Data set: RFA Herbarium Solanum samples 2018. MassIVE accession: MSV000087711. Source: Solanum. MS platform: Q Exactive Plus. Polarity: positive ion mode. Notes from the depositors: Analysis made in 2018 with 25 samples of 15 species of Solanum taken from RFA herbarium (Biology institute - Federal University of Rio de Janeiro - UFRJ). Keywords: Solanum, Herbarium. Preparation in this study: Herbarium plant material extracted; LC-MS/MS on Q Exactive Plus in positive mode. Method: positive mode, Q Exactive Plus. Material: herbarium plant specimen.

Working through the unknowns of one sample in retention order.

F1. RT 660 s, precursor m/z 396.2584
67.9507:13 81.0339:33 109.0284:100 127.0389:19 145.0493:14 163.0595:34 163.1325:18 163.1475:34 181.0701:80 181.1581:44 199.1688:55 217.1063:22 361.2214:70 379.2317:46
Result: Likely formula C18H34O8 ([M+NH4]+, ion C18H38NO8+). Confidence 0.90.
Peaks: 81.0339: C5H5O+; 109.0284: C6H5O2+; 127.0389: C6H7O3+; 145.0493: C6H9O4+; 163.0595: C6H11O5+; 163.1325: C8H19O3+; 163.1475: C12H19+; 181.0701: C6H13O6+; 181.1581: C12H21O+; 199.1688: C12H23O2+ (loss of C6H15NO6); 217.1063: C10H17O5+ (loss of C8H21NO3); 361.2214: C18H33O7+ (loss of H2O + NH3); 379.2317: C18H35O8+ (loss of NH3)

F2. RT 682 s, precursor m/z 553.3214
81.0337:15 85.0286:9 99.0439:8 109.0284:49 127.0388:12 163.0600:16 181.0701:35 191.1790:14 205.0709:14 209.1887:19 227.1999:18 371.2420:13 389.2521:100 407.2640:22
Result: Likely formula C26H48O12 ([M+H]+, ion C26H49O12+). Confidence 0.89.
Peaks: 81.0337: C5H5O+; 85.0286: C4H5O2+; 99.0439: C5H7O2+; 109.0284: C6H5O2+; 127.0388: C6H7O3+; 163.0600: C6H11O5+; 181.0701: C6H13O6+; 191.1790: C14H23+; 205.0709: C8H13O6+; 209.1887: C14H25O+; 227.1999: C14H27O2+; 371.2420: C20H35O6+ (loss of C6H14O6); 389.2521: C20H37O7+ (loss of C6H12O5); 407.2640: C20H39O8+ (loss of C6H10O4)

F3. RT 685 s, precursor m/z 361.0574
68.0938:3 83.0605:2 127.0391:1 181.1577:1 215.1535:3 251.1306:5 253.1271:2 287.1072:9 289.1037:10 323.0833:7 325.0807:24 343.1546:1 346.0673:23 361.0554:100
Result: Mass differences fit HCl to 325.0807. Small ions: 83.0605 C4H7N2+.

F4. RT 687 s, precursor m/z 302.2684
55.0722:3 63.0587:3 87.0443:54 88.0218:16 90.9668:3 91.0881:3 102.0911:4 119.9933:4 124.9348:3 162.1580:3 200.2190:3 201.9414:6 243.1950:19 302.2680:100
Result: Best ion formula, uncertain: C17H36NO3+. Confidence 0.72.
Peaks: 87.0443: C4H7O2+; 102.0911: C5H12NO+; 243.1950: C14H27O3+ (loss of C3H9N); 302.2680: precursor

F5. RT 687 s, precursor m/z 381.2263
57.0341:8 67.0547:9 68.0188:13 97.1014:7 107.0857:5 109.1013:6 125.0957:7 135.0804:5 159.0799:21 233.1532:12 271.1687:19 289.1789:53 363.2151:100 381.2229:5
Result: A weak lead: MG 18:5;O2, C21H32O6, [M+H]+. Confidence 0.59.
Peaks: 57.0341: C3H5O+; 67.0547: C5H7+; 97.1014: C7H13+; 107.0857: C8H11+; 109.1013: C8H13+; 125.0957: C8H13O+; 135.0804: C9H11O+; 159.0799: C11H11O+; 233.1532: C15H21O2+ (loss of C6H12O4); 271.1687: C18H23O2+ (loss of C3H10O4); 289.1789: C18H25O3+ (loss of C3H8O3); 363.2151: C21H31O5+ (loss of H2O); 381.2229: precursor

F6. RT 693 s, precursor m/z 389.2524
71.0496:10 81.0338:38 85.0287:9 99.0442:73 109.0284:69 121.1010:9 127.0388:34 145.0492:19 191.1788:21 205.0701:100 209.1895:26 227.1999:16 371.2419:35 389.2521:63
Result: Best ion formula, uncertain: C20H37O7+. Confidence 0.70.
Peaks: 71.0496: C4H7O+; 81.0338: C5H5O+; 85.0287: C4H5O2+; 99.0442: C5H7O2+; 109.0284: C6H5O2+; 121.1010: C9H13+; 127.0388: C6H7O3+; 145.0492: C6H9O4+; 191.1788: C14H23+ (loss of C6H14O7); 205.0701: C8H13O6+ (loss of C12H24O); 209.1895: C14H25O+ (loss of C6H12O6); 227.1999: C14H27O2+ (loss of C6H10O5); 371.2419: C20H35O6+ (loss of H2O); 389.2521: precursor

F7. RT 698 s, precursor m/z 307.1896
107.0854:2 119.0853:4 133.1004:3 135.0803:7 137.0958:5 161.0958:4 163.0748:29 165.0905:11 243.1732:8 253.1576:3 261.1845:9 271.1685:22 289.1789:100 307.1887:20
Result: A weak lead: FA 18:5;O2, C18H26O4, [M+H]+. Confidence 0.55.
Peaks: 119.0853: C9H11+ (loss of C9H16O4); 135.0803: C9H11O+ (loss of C9H16O3); 137.0958: C9H13O+ (loss of C9H14O3); 163.0748: C10H11O2+ (loss of C8H16O2); 165.0905: C10H13O2+ (loss of C8H14O2); 243.1732: C17H23O+ (loss of CH2O2 + H2O); 261.1845: C17H25O2+ (loss of CH2O2); 271.1685: C18H23O2+ (loss of 2 H2O); 289.1789: C18H25O3+ (loss of H2O); 307.1887: precursor

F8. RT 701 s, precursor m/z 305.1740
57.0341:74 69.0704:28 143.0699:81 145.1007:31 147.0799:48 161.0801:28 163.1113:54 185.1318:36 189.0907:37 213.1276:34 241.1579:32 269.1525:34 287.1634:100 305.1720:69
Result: Mass differences fit H2O to 287.1634, 2 H2O to 269.1525, CH2O2 + H2O to 241.1579. Small ions: 163.1113 C11H15O+, 145.1007 C11H13+, 143.0699 C7H11O3+.
